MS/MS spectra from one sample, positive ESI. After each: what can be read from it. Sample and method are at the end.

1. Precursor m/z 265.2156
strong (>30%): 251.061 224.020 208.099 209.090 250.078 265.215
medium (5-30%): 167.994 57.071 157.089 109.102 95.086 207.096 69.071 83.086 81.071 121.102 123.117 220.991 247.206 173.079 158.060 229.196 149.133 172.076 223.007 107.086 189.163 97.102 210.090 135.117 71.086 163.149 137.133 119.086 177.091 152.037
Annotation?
The ion is C17H29O2+. RT = 31.6 min

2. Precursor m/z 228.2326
strong (>30%): 228.233 [C14H30NO+ precursor]
medium (5-30%): 57.071 [C4H9+] 69.071 [C5H9+] 83.086 [C6H11+] 71.086 [C5H11+] 173.075 95.086 [C7H11+] 60.045 [C2H6NO+] 97.102 [C7H13+] 156.138 [C9H18NO+] 109.102 [C8H13+] 85.102 [C6H13+] 108.045 81.071 [C6H9+] 130.159 [C8H20N+] 135.117
weak (<5%): 121.102 [C9H13+] 116.053 163.941 114.962 111.117 [C8H15+] 172.116 191.179 55.055 [C4H7+] 93.070 [C7H9+] 74.007 85.065 [C5H9O+] 123.117 [C9H15+] 97.066 [C6H9O+] 67.055 [C5H7+] 107.086 [C8H11+] 209.191 163.965 125.096 [C8H13O+] 99.081 [C6H11O+] 111.081 [C7H11O+]
Identity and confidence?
Likely formula C14H29NO ([M+H]+, ion C14H30NO+). Estimated probability 0.85. RT = 31.6 min.
Possible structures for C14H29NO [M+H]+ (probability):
- Tetradecanamide, CCCCCCCCCCCCCC(N)=O: 0.28
- N-dodecylacetamide, CCCCCCCCCCCCNC(C)=O: 0.05
- none of these: 0.67

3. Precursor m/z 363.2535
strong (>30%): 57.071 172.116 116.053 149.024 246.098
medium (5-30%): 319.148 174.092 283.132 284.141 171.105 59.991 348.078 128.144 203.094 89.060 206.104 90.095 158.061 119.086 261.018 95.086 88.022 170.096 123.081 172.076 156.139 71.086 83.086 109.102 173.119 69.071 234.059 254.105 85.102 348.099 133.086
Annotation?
Likely formula C22H34O4 ([M+H]+, ion C22H35O4+). Much of the strong signal is not assigned to this ion. RT = 31.6 min

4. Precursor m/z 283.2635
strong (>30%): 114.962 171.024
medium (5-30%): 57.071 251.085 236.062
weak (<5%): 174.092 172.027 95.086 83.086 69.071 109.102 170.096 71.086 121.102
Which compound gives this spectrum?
Ion formula probably C18H35O2+. Much of the strong signal is not assigned to this ion. RT = 31.6 min

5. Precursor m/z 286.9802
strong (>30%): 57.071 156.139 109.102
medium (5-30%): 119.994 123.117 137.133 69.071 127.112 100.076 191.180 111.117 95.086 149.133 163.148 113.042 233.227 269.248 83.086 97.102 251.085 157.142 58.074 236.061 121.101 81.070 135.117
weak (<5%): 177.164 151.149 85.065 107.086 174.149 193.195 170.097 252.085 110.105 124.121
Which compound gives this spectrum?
Low-mass fragments fit 83.086 C6H11+, 81.070 C6H9+, 69.071 C5H9+, 57.071 C4H9+. RT = 31.6 min

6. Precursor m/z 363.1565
strong (>30%): 172.116 [C9H18NS+ from *C(=S)N(CCCC)CCCC] 57.071 [C4H9+ from *CCCC] 149.024 116.053 [C5H10NS+] 246.098 [C11H20NOS2+] 283.134
medium (5-30%): 282.128 284.140 [C14H24N2S2+•] 171.104 174.092 319.148 203.095 128.144 [C8H18N+ from *N(CCCC)CCCC] 59.991 [CH2NS+] 347.099 253.101 206.104 [C9H20NS2+ from *SC(=S)N(CCCC)CCCC] 236.075 158.060 [C10H8NO+ from *Cc1ccc2cccnc2c1O] 90.095 89.060 348.101 348.076 261.017 254.105 [C13H20NS2+] 173.119 95.086 [C7H11+] 88.022 [C3H6NS+] 109.102 [C8H13+] 119.086 [C9H11+] 69.071 [C5H9+] 170.096 156.138 [C9H18NO+] 71.086 [C5H11+] 123.117 [C9H15+] 304.073
What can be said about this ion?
Likely (8-hydroxyquinolin-7-yl)methyl N,N-dibutylcarbamodithioate, CCCCN(CCCC)C(=S)SCc1ccc2cccnc2c1O (C19H26N2OS2, [M+H]+). Estimated probability 0.71. RT = 31.6 min.
Possible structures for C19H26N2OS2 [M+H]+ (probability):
- (8-hydroxyquinolin-7-yl)methyl N,N-dibutylcarbamodithioate, CCCCN(CCCC)C(=S)SCc1ccc2cccnc2c1O: 0.71
- none of these: 0.29

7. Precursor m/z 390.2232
strong (>30%): 390.222 [C21H32N3O2S+ precursor] 375.198 [C20H29N3O2S+•]
medium (5-30%): 149.024 171.105 376.200 57.071 [C4H9+] 116.053 [C5H10NS+] 172.116 [C9H18NS+] 174.092 170.097 140.144 [C9H18N+] 155.155 [C9H19N2+] 113.108 [C6H13N2+] 229.002 72.082 [C4H10N+] 157.089 [C11H11N+•] 251.086 [C12H15N2O2S+]
weak (<5%): 172.100 306.182 71.086 [C5H11+] 202.086 255.173 214.985 372.203 172.077 [C11H10NO+] 234.059 [C12H12NO2S+] 59.991 [CH2NS+] 219.117 [C9H19N2O2S+] 157.170 [C9H21N2+] 203.094 146.096 254.166 186.092 213.007 175.096 236.062
What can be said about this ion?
Likely formula C21H31N3O2S ([M+H]+, ion C21H32N3O2S+). Estimated probability 0.88. RT = 31.6 min

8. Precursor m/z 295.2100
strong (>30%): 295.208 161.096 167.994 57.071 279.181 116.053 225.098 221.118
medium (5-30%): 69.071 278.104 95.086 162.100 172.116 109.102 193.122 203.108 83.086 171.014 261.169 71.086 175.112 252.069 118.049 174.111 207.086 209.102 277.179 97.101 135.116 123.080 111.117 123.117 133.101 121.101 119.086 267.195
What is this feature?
Low-mass fragments fit 123.117 C9H15+, 121.101 C9H13+, 119.086 C9H11+, 111.117 C8H15+, 109.102 C8H13+, 97.101 C7H13+, 95.086 C7H11+, 83.086 C6H11+, 71.086 C5H11+, 69.071 C5H9+, 57.071 C4H9+. RT = 31.6 min

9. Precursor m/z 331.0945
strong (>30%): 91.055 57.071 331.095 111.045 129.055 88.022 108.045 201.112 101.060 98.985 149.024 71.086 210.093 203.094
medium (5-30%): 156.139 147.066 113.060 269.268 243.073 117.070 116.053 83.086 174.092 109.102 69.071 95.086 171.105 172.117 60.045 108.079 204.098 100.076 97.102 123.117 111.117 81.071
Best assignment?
Ion formula probably C19H16NaO4+. RT = 31.6 min

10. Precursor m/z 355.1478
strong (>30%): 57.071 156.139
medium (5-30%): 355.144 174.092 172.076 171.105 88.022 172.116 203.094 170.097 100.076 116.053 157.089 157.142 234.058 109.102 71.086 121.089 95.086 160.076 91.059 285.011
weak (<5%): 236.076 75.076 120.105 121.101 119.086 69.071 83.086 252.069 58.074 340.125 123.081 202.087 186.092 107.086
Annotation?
Candidate ion formulas, none certain: C20H23N2O2S+ (score 0.84, explains 90%). Top candidate: [M+H]+ of C20H22N2O2S. Under C20H23N2O2S+: fragment formulas: 236.076 C12H14NO2S+, 172.076 C11H10NO+, 160.076 C10H10NO+, 121.101 C9H13+, 119.086 C9H11+, 116.053 C5H10NS+, 109.102 C8H13+, 100.076 C5H10NO+, 95.086 C7H11+, 91.059 C4H11S+, 88.022 C3H6NS+, 83.086 C6H11+, 71.086 C5H11+, 69.071 C5H9+, 57.071 C4H9+. RT = 31.6 min

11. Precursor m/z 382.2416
strong (>30%): 57.071 [C4H9+] 174.092 91.055 [C7H7+] 71.086 [C5H11+] 109.102 [C8H13+]
medium (5-30%): 170.096 85.102 [C6H13+] 341.215 95.086 [C7H11+] 119.086 [C9H11+] 69.071 [C5H9+] 123.081 [C8H11O+] 107.071 [C4H11O3+] 67.055 [C5H7+] 123.117 [C9H15+] 202.086 83.086 [C6H11+] 89.060 81.071 [C6H9+] 149.023 [C8H5O3+] 116.053 121.102 [C9H13+] 105.070 [C8H9+] 203.095 [C12H13NO2+•] 172.076 [C11H10NO+] 186.092 [C12H12NO+] 234.059 135.117 [C10H15+] 104.053 172.115 252.069 156.139 [C9H18NO+] 111.081 [C7H11O+] 146.097 107.086 [C8H11+] 88.022
Identity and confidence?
Ion formula probably C21H36NO3S+. Estimated probability 0.72. RT = 31.6 min

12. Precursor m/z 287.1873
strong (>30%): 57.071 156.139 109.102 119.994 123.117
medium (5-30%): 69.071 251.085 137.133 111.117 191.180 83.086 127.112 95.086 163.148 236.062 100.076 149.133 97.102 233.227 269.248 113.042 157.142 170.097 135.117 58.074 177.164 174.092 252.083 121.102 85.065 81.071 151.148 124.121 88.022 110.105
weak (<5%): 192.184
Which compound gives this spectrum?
Ion formula probably C15H28NO2S+. What was isolated is the M+1 isotope of that ion. Estimated probability 0.73. RT = 31.6 min

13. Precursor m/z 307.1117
strong (>30%): 172.076 [C11H10NO+]
medium (5-30%): 292.124 307.112 [C15H19N2O3S+ precursor] 157.089 [C11H11N+•] 174.092 149.024 [C8H5O3+] 57.071 [C4H9+] 119.086 [C9H11+] 171.104 84.082 [C5H10N+] 109.102 [C8H13+] 170.097 95.086 [C7H11+] 71.086 [C5H11+] 173.079 234.059 [C12H12NO2S+] 69.071 [C5H9+] 135.081 [C9H11O+] 123.117 [C9H15+] 81.071 [C6H9+] 83.086 [C6H11+] 300.101 121.101 [C9H13+] 220.990 252.069
weak (<5%): 97.102 [C7H13+] 202.087 [C12H12NO2+] 186.091 [C12H12NO+] 85.102 [C6H13+] 257.227 251.085 [C12H15N2O2S+] 149.133 [C11H17+] 203.094 135.117 [C10H15+] 88.022 [C3H6NS+] 72.045
What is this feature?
Ion formula probably C15H19N2O3S+. Estimated probability 0.75. RT = 31.6 min

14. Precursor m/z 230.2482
strong (>30%): 230.248 [C14H32NO+ precursor]
medium (5-30%): 158.027 57.071 [C4H9+] 58.066 141.001 214.090 109.102 [C8H13+] 95.086 [C7H11+] 60.045 173.075 71.086 [C5H11+] 69.071 [C5H9+] 81.070 [C6H9+] 83.086 [C6H11+] 62.061
weak (<5%): 156.138 85.102 [C6H13+] 123.117 [C9H15+] 212.237 [C14H30N+] 119.086 175.148 121.102 149.132 135.117 97.102 [C7H13+] 170.028 56.966 74.007 147.117 107.086 55.055 [C4H7+] 212.165 177.164 161.133 157.142 133.102
Which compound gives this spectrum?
The ion is C14H32NO+. Estimated probability 0.97. RT = 31.6 min

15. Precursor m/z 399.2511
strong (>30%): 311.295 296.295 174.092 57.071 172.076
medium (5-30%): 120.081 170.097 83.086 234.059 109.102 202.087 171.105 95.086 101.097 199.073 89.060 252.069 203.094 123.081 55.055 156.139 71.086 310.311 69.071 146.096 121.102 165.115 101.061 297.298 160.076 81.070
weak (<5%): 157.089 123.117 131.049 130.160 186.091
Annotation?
Low-mass fragments fit 121.102 C9H13+, 120.081 C8H10N+, 109.102 C8H13+, 101.097 C6H13O+, 101.061 C5H9O2+, 95.086 C7H11+, 89.060 C4H9O2+, 83.086 C6H11+, 81.070 C6H9+, 71.086 C5H11+, 69.071 C5H9+, 57.071 C4H9+, 55.055 C4H7+. RT = 31.6 min

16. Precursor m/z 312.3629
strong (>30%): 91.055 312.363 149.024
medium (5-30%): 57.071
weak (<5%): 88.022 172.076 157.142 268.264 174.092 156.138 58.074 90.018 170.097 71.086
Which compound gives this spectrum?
Ion formula probably C21H46N+. This spectrum alone may not be enough to confirm it. RT = 31.6 min

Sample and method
Source given for the study: environmental samples
Study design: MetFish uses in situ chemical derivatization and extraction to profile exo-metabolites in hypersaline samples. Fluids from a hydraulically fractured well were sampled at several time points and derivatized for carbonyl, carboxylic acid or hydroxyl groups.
Method: amino acid targeted analysis
Material: fracking fluid
Dataset: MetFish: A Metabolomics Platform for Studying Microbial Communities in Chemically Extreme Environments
